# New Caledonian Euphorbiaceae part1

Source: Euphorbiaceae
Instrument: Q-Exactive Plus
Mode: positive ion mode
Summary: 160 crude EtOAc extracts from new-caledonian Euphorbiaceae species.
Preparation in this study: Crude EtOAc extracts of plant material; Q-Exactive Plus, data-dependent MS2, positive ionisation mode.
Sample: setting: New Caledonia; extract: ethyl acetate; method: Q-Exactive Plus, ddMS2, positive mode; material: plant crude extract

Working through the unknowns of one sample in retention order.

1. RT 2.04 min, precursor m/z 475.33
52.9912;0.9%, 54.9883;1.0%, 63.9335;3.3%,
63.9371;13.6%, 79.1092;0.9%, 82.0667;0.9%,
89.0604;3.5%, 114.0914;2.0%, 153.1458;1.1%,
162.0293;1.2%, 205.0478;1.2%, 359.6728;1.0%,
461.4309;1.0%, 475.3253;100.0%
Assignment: Small ions: 162.0293 C7H4N3O2+, 114.0914 C6H12NO+, 89.0604 C4H9O2+. No formula scored well. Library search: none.

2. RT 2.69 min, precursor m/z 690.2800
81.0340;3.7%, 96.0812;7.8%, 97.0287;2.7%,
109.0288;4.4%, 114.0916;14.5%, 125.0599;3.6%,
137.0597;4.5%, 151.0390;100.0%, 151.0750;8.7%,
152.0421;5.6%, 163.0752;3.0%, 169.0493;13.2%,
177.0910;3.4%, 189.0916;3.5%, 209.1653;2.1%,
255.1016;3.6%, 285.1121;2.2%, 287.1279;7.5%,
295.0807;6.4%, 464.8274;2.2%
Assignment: Small ions: 114.0916 C6H12NO+, 96.0812 C6H10N+. No formula scored well. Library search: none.

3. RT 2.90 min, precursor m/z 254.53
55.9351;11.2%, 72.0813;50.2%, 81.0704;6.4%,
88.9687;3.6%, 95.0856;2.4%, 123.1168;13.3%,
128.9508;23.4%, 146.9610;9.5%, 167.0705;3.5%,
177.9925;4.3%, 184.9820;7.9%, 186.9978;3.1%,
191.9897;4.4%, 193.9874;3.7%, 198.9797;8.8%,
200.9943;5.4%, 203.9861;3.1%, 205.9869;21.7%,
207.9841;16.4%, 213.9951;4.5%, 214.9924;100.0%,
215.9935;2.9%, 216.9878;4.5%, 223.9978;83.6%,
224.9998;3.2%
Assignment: No formula scored well. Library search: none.

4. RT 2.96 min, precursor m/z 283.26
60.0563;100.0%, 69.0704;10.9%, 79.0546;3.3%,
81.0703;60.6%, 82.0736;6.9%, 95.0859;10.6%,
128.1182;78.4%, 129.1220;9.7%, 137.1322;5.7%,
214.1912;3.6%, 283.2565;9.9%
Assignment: Small ions: 128.1182 C6H14N3+, 81.0703 C6H9+, 69.0704 C5H9+. No formula scored well. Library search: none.

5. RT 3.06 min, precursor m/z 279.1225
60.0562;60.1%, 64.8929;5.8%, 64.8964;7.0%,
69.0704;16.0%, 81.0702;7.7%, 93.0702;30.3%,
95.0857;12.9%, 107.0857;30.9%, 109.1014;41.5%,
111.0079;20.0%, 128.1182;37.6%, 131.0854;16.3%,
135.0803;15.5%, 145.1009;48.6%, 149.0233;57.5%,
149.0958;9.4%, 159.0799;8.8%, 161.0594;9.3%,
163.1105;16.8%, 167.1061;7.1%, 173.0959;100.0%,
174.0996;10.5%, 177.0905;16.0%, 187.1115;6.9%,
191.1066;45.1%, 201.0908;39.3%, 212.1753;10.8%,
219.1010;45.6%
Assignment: Small ions: 145.1009 C11H13+, 131.0854 C10H11+, 128.1182 C6H14N3+, 111.0079 C5H3O3+, 109.1014 C8H13+, 107.0857 C8H11+, 95.0857 C7H11+, 93.0702 C7H9+, 81.0702 C6H9+, 69.0704 C5H9+. No formula scored well. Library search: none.

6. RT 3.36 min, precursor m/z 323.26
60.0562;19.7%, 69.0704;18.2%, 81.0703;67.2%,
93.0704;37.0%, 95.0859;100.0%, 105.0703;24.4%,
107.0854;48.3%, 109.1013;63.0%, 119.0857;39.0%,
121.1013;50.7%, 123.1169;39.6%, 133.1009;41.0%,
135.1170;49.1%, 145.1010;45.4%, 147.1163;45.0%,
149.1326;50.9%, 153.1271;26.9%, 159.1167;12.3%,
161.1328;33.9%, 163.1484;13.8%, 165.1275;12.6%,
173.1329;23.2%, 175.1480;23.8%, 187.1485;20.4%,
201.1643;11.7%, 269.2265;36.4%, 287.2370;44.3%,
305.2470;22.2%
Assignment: Small ions: 165.1275 C11H17O+, 163.1484 C12H19+, 161.1328 C12H17+, 149.1326 C11H17+, 119.0857 C9H11+, 109.1013 C8H13+, 107.0854 C8H11+, 105.0703 C8H9+, 95.0859 C7H11+, 93.0704 C7H9+, 81.0703 C6H9+, 69.0704 C5H9+. No formula scored well. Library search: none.

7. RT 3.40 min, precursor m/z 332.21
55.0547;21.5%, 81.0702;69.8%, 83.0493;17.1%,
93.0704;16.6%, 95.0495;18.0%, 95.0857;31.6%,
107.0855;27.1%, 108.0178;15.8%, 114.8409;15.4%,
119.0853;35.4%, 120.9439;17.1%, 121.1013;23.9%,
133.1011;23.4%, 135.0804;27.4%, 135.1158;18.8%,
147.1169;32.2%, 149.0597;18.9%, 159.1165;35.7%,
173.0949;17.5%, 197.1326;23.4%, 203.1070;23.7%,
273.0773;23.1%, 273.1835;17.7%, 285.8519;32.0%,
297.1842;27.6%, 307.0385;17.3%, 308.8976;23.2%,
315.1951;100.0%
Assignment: Small ions: 159.1165 C12H15+, 119.0853 C9H11+, 107.0855 C8H11+, 95.0857 C7H11+, 95.0495 C6H7O+, 93.0704 C7H9+, 83.0493 C5H7O+, 81.0702 C6H9+, 55.0547 C4H7+. No formula scored well. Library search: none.

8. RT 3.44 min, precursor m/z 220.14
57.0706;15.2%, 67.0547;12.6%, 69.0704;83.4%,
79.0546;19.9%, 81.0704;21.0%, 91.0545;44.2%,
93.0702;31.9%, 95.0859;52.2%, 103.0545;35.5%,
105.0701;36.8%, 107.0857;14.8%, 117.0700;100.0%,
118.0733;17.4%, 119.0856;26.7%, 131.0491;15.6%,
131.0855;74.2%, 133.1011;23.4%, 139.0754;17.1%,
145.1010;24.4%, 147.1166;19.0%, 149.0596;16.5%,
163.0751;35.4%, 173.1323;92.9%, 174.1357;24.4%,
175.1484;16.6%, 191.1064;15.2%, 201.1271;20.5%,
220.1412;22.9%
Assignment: No formula scored well. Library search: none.

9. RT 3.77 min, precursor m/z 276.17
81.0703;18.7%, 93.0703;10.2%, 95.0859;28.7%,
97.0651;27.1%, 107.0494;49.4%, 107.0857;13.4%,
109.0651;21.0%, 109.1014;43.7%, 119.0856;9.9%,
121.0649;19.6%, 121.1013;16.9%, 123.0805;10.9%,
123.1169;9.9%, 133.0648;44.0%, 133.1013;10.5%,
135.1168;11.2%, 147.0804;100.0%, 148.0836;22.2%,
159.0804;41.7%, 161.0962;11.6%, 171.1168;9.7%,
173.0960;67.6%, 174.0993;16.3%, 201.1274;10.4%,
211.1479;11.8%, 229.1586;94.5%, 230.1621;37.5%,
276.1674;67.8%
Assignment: Small ions: 171.1168 C13H15+, 123.0805 C8H11O+, 121.0649 C8H9O+, 119.0856 C9H11+, 109.1014 C8H13+, 109.0651 C7H9O+, 107.0857 C8H11+, 107.0494 C7H7O+, 97.0651 C6H9O+, 95.0859 C7H11+, 93.0703 C7H9+, 81.0703 C6H9+. No formula scored well. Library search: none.

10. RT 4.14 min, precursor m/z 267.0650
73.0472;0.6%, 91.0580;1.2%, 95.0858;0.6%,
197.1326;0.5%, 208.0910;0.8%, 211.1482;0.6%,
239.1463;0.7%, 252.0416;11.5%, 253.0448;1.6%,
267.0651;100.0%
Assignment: Small ions: 95.0858 C7H11+. No formula scored well. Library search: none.

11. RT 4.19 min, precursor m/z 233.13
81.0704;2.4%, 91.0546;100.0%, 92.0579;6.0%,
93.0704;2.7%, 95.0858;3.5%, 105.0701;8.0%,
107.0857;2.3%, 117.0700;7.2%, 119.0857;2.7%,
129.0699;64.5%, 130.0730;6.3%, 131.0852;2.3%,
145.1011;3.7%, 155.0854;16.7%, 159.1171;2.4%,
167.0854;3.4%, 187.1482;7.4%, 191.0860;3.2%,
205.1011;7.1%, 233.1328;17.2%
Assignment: Small ions: 155.0854 C12H11+, 129.0699 C10H9+, 117.0700 C9H9+, 105.0701 C8H9+, 91.0546 C7H7+. No formula scored well. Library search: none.

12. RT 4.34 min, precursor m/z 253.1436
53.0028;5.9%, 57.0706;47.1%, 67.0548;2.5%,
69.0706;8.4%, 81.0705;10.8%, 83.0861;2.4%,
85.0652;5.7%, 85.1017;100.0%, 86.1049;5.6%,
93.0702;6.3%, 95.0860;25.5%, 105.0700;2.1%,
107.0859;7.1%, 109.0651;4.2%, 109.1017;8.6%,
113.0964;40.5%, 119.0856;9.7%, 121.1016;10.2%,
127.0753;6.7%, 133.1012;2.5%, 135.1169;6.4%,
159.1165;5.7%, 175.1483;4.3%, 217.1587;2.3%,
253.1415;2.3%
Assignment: Small ions: 159.1165 C12H15+, 127.0753 C7H11O2+, 119.0856 C9H11+, 113.0964 C7H13O+, 109.1017 C8H13+, 107.0859 C8H11+, 95.0860 C7H11+, 93.0702 C7H9+, 85.1017 C6H13+, 85.0652 C5H9O+, 81.0705 C6H9+, 69.0706 C5H9+, 57.0706 C4H9+. No formula scored well. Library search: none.

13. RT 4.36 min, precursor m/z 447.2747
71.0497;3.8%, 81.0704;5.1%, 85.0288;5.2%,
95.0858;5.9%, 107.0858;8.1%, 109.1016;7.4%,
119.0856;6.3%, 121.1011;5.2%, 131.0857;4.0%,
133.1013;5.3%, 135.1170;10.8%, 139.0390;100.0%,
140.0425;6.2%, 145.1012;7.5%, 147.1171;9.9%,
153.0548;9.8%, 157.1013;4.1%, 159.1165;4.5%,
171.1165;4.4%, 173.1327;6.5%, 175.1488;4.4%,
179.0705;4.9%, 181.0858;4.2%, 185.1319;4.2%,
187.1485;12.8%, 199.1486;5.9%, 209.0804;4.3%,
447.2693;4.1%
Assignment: Small ions: 173.1327 C13H17+, 153.0548 C8H9O3+, 145.1012 C11H13+, 139.0390 C7H7O3+, 119.0856 C9H11+, 109.1016 C8H13+, 107.0858 C8H11+, 95.0858 C7H11+, 85.0288 C4H5O2+, 81.0704 C6H9+. No formula scored well. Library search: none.

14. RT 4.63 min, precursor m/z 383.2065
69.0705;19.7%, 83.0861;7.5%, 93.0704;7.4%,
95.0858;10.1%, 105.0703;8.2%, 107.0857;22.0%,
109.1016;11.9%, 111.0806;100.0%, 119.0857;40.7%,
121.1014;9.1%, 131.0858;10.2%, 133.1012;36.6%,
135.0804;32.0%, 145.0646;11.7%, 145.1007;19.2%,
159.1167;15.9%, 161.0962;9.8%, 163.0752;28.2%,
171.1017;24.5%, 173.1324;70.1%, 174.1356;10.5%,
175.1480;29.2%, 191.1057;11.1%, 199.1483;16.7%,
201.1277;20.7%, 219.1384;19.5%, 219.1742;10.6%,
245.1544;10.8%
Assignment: Small ions: 173.1324 C13H17+, 159.1167 C12H15+, 145.1007 C11H13+, 131.0858 C10H11+, 119.0857 C9H11+, 111.0806 C7H11O+, 109.1016 C8H13+, 107.0857 C8H11+, 105.0703 C8H9+, 95.0858 C7H11+, 93.0704 C7H9+, 83.0861 C6H11+, 69.0705 C5H9+. No formula scored well. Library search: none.

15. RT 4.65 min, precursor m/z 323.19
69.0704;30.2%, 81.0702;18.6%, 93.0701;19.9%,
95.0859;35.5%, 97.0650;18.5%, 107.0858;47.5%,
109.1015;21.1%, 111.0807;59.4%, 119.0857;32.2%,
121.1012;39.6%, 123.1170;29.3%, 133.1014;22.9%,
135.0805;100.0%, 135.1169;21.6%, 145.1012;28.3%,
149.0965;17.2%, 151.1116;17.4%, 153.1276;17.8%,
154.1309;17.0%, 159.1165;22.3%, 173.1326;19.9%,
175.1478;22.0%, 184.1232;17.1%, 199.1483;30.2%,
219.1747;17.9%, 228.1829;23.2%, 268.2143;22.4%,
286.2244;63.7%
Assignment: Small ions: 173.1326 C13H17+, 159.1165 C12H15+, 153.1276 C10H17O+, 149.0965 C10H13O+, 145.1012 C11H13+, 135.0805 C9H11O+, 119.0857 C9H11+, 111.0807 C7H11O+, 109.1015 C8H13+, 107.0858 C8H11+, 97.0650 C6H9O+, 95.0859 C7H11+, 93.0701 C7H9+, 81.0702 C6H9+, 69.0704 C5H9+. No formula scored well. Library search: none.

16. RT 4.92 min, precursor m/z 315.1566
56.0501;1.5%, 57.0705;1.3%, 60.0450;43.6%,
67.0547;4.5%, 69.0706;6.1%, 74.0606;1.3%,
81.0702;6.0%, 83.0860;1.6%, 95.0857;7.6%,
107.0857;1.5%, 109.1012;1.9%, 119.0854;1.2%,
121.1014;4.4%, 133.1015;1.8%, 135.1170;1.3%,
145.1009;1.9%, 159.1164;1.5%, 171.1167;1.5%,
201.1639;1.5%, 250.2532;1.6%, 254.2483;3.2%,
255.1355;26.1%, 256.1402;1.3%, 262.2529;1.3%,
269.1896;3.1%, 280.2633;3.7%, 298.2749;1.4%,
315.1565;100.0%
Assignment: Small ions: 95.0857 C7H11+, 81.0702 C6H9+, 69.0706 C5H9+, 67.0547 C5H7+, 60.0450 C2H6NO+. No formula scored well. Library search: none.

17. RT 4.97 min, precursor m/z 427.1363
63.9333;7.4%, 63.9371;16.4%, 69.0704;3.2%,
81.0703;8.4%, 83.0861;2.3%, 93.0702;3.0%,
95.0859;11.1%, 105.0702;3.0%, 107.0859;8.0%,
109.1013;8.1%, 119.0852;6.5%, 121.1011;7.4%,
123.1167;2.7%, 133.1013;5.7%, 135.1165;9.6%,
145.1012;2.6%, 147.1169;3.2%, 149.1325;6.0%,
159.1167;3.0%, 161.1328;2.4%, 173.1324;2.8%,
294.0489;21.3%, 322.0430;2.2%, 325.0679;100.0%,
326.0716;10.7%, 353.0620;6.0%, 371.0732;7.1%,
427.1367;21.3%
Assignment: Small ions: 149.1325 C11H17+, 119.0852 C9H11+, 109.1013 C8H13+, 107.0859 C8H11+, 95.0859 C7H11+, 81.0703 C6H9+. No formula scored well. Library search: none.

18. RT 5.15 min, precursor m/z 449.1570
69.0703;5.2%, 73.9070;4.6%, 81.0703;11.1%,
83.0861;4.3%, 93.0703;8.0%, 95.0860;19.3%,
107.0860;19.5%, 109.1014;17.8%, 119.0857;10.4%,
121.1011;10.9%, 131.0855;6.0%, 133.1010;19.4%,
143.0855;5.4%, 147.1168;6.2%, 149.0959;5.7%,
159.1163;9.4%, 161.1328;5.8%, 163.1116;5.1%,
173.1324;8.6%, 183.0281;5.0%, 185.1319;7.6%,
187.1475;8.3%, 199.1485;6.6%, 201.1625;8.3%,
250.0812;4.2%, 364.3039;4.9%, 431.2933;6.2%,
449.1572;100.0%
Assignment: Small ions: 173.1324 C13H17+, 161.1328 C12H17+, 143.0855 C11H11+, 131.0855 C10H11+, 119.0857 C9H11+, 109.1014 C8H13+, 107.0860 C8H11+, 95.0860 C7H11+, 93.0703 C7H9+, 83.0861 C6H11+, 81.0703 C6H9+, 69.0703 C5H9+. No formula scored well. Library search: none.

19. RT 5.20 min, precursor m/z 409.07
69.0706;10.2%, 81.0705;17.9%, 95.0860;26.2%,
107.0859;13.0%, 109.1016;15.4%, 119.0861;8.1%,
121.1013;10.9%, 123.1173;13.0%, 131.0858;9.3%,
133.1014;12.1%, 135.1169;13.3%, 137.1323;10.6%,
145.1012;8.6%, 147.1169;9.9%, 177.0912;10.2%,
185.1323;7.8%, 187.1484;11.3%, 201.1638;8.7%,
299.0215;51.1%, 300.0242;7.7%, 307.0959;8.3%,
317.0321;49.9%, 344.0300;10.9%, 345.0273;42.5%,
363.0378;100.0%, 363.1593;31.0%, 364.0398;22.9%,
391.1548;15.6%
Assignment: Small ions: 145.1012 C11H13+, 137.1323 C10H17+, 131.0858 C10H11+, 119.0861 C9H11+, 109.1016 C8H13+, 107.0859 C8H11+, 95.0860 C7H11+, 81.0705 C6H9+, 69.0706 C5H9+. No formula scored well. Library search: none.
